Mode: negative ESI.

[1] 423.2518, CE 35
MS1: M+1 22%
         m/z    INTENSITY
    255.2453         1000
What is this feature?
Ion formula probably C20H40O7P-. A better scan would help confirm this. Observed at 67.5 min.

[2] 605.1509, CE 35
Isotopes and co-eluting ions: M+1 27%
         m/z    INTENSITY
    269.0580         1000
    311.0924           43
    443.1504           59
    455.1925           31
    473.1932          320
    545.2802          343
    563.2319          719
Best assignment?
Ion formula C28H29O15-; adduct and structure open. A better scan would help confirm this. Some main peaks are unassigned, so the spectrum may be mixed. Observed at 67.5 min.

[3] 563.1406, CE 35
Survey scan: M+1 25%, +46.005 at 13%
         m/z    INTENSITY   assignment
    269.0450         1000   C15H9O5-
    311.2042           33
    431.1972          214
    443.1024           44
Best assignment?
Likely formula C26H28O14 ([M-H]-, ion C26H27O14-). Observed at 67.7 min.
Candidates for C26H28O14 [M-H]-, with the chance of each: 0.30 Apiin, O=c1cc(-c2ccc(O)cc2)oc2cc(OC3OC(CO)C(O)C(O)C3OC3OCC(O)(CO)C3O)cc(O)c12 | 0.06 O=c1cc(-c2ccc(O)cc2)oc2cc(OC3OC(CO)C(OC4OCC(O)(CO)C4O)C(O)C3O)cc(O)c12 | 0.04 O=c1cc(-c2ccc(OC3OC(CO)C(OC4OC(CO)C(O)C4O)C(O)C3O)cc2)oc2cc(O)cc(O)c12 | 0.04 O=c1cc(-c2ccc(O)cc2)oc2cc(OC3OC(CO)C(O)C(O)C3OC3OCC(O)C(O)C3O)cc(O)c12 | 0.03 lucidin 3-O-beta-primveroside, O=C1c2ccccc2C(=O)c2c1cc(OC1OC(COC3OCC(O)C(O)C3O)C(O)C(O)C1O)c(CO)c2O | 0.53 other

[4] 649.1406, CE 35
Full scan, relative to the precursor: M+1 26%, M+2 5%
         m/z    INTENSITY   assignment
    586.4215           55
    605.1498         1000 C28H29O15- (loss of CO2)
Which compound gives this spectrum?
Ion formula probably C29H29O17-. Observed at 67.9 min.
Candidates for C29H30O17 [M-H]-, with the chance of each: 0.15 Malonylapiin, O=C(O)CC(=O)OCC1OC(Oc2cc(O)c3c(=O)cc(-c4ccc(O)cc4)oc3c2)C(OC2OCC(O)(CO)C2O)C(O)C1O | 0.85 other

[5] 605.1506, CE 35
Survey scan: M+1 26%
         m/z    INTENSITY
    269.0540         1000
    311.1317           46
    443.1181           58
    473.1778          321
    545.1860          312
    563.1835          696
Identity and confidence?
Ion formula probably C28H29O15-. A better scan would help confirm this. Observed at 68.0 min.

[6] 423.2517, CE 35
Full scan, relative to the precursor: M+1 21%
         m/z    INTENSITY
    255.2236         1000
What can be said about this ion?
Ion formula probably C20H40O7P-. Observed at 68.3 min.

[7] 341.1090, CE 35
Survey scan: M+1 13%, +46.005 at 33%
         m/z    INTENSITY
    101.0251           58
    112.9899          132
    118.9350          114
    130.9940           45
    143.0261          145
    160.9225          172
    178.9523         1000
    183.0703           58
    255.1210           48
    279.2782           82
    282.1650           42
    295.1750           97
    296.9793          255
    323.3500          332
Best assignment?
Ion formula probably C12H21O11-. Some main peaks are unassigned, so the spectrum may be mixed. Observed at 68.4 min.

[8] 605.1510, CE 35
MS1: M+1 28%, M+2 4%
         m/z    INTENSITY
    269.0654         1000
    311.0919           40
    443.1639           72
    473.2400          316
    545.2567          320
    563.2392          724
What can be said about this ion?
Ion formula C28H29O15-; adduct and structure open. A better scan would help confirm this. Some main peaks are unassigned, so the spectrum may be mixed. Observed at 68.5 min.

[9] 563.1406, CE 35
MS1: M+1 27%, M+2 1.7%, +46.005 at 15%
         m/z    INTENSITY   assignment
    269.1542         1000  C18H21O2-
    431.2345          158
    443.1873           32
What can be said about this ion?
Ion formula probably C26H27O14-. Observed at 68.5 min.
Candidates for C26H28O14 [M-H]-, with the chance of each: 0.26 Schaftoside, O=c1cc(-c2ccc(O)cc2)oc2c(C3OCC(O)C(O)C3O)c(O)c(C3OC(CO)C(O)C(O)C3O)c(O)c12 | 0.04 Apiin, O=c1cc(-c2ccc(O)cc2)oc2cc(OC3OC(CO)C(O)C(O)C3OC3OCC(O)(CO)C3O)cc(O)c12 | 0.70 other

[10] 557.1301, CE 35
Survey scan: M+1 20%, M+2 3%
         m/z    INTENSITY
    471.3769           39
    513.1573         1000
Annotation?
Ranked ion formulas (unconfirmed): C28H29O8S2- 0.29. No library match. Observed at 68.7 min.

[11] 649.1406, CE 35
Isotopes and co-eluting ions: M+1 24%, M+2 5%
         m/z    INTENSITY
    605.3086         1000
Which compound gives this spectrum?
Ion formula probably C29H29O17-. A better scan would help confirm this. Some main peaks are unassigned, so the spectrum may be mixed. Observed at 68.8 min.

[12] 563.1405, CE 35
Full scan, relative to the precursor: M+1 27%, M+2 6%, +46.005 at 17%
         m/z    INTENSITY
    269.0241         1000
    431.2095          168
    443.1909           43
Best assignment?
[M-H]- of C26H28O14; a weak lead is Apiin, O=c1cc(-c2ccc(O)cc2)oc2cc(OC3OC(CO)C(O)C(O)C3OC3OCC(O)(CO)C3O)cc(O)c12 or something close to it. Observed at 69.0 min.
Candidates for C26H28O14 [M-H]-, with the chance of each: 0.19 Apiin, O=c1cc(-c2ccc(O)cc2)oc2cc(OC3OC(CO)C(O)C(O)C3OC3OCC(O)(CO)C3O)cc(O)c12 | 0.81 other

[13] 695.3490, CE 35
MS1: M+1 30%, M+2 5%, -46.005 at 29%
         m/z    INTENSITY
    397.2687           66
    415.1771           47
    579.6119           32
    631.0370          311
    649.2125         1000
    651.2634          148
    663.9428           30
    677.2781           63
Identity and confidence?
Ion formula probably C32H55O16-. A better scan would help confirm this. Some main peaks are unassigned, so the spectrum may be mixed. Observed at 69.2 min.

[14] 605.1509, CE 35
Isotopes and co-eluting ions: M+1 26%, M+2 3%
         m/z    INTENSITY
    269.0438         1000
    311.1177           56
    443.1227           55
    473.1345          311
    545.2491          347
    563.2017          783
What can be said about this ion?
Ion formula C28H29O15-; adduct and structure open. A better scan would help confirm this. Observed at 69.3 min.

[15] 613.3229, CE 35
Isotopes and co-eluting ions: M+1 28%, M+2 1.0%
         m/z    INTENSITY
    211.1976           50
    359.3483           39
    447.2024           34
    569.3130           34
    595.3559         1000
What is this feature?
Ion formula C31H49O12-; adduct and structure open. A better scan would help confirm this. Some main peaks are unassigned, so the spectrum may be mixed. Observed at 69.6 min.

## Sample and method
Listed for the study as a whole: Petroselinum crispum, blank sample
Instrument: LTQ-FT (Thermo Fisher Scientific)
Sample: tissue: shoot; treatment: greenhouse grown, 34S labeled; organism: Petroselinum crispum
Dataset: LC-MS analysis of parsley
